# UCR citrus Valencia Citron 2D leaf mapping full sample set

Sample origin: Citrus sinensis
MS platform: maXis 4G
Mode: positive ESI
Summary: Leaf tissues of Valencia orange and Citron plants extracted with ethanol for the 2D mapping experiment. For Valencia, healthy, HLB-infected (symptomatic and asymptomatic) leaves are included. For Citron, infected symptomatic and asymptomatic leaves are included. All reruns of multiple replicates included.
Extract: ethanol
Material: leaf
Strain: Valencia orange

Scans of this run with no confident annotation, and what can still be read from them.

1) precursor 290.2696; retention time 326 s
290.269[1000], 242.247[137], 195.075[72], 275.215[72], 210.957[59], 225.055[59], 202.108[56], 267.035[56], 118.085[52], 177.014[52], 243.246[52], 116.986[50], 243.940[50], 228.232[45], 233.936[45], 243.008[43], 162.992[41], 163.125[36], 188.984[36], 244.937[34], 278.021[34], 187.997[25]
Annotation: Tentative composition C16H36NO3+. This scan alone may not settle the call.

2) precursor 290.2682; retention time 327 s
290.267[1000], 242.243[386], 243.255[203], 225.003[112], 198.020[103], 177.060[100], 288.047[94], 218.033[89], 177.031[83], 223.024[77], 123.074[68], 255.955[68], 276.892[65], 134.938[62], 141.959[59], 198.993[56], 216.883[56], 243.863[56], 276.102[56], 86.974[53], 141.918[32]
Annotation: Tentative composition C16H36NO3+. This scan alone may not settle the call.

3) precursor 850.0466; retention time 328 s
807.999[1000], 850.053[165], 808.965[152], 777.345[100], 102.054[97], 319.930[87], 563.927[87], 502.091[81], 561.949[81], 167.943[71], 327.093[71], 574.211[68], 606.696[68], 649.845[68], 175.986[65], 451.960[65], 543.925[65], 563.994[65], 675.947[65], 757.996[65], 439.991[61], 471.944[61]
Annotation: Mass differences fit C3H6 to 807.999.

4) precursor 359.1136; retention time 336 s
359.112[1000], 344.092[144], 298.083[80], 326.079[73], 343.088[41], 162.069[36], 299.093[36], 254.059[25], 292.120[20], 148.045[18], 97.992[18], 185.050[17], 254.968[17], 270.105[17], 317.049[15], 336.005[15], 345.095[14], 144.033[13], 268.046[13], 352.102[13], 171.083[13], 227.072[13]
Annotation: Likely formula C19H18O7 ([M+H]+, ion C19H19O7+).

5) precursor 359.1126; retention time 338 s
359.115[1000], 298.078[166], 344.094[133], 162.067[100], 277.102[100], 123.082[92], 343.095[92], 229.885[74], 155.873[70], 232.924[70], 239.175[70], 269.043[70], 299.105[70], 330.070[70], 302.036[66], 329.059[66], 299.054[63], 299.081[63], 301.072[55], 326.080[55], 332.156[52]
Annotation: Ion formula C19H19O7+; adduct and structure open.

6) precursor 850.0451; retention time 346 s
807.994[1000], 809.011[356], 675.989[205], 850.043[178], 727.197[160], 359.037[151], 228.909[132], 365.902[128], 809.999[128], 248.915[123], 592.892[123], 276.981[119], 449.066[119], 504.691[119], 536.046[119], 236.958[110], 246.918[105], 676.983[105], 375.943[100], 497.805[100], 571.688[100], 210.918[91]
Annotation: Mass differences fit C3H6 to 807.994.

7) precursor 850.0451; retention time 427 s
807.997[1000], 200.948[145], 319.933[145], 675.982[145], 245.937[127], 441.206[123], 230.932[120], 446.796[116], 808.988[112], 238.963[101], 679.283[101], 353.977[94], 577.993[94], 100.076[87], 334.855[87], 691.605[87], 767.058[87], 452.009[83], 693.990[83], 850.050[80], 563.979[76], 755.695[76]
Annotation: Mass differences fit C3H6 to 807.997.

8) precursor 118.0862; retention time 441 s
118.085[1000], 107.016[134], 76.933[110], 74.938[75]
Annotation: Ion formula C5H12NO2+; adduct and structure open.

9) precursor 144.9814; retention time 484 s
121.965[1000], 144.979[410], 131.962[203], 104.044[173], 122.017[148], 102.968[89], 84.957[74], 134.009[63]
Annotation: Reads as inorganic or metal-containing ion. Confidence 0.80.

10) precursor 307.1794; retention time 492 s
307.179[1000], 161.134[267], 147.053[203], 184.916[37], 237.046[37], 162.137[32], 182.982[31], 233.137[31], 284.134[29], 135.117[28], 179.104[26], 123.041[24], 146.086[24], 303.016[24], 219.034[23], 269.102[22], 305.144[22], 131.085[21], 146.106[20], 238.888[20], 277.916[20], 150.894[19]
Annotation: Ion formula C20H23N2O+; adduct and structure open.

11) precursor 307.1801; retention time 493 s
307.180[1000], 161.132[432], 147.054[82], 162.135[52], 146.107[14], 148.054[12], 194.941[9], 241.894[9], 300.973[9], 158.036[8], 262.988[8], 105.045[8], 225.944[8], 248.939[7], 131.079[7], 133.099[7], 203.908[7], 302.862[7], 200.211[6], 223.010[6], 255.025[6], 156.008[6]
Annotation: Ion formula C20H23N2O+; adduct and structure open. This scan alone may not settle the call. Confidence 0.98.
Fragment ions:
  147.054 C8H7N2O+
  161.132 C12H17+

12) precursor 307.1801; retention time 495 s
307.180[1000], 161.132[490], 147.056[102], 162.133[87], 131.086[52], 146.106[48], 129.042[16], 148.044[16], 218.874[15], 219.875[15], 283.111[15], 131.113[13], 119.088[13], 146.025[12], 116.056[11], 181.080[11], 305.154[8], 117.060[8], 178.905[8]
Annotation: Ion formula C20H23N2O+; adduct and structure open. This scan alone may not settle the call. Confidence 0.97.
Fragment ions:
  131.086 C10H11+
  147.056 C8H7N2O+
  161.132 C12H17+
  307.180 precursor

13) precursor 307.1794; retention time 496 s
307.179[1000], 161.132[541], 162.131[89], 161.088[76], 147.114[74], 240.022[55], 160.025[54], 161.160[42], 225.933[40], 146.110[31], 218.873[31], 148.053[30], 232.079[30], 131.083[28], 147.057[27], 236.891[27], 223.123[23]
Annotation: Ion formula C20H23N2O+; adduct and structure open. This scan alone may not settle the call. Confidence 0.97.
Fragment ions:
  161.132 C12H17+
  223.123 C15H15N2+ (loss of C5H8O)
  307.179 precursor

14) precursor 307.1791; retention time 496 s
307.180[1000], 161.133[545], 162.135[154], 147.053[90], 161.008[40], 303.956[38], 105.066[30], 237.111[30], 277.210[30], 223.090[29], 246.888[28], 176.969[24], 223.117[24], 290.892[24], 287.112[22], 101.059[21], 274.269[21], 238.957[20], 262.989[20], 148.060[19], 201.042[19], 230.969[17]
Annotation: Ion formula C20H23N2O+; adduct and structure open. This scan alone may not settle the call. Confidence 0.98.
Fragment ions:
  161.133 C12H17+
  307.180 precursor

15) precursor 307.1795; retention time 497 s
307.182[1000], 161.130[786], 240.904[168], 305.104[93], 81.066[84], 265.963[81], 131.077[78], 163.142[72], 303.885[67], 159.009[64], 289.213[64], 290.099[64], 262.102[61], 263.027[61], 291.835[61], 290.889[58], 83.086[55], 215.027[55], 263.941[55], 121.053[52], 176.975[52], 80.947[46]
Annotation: Tentative composition C20H23N2O+.
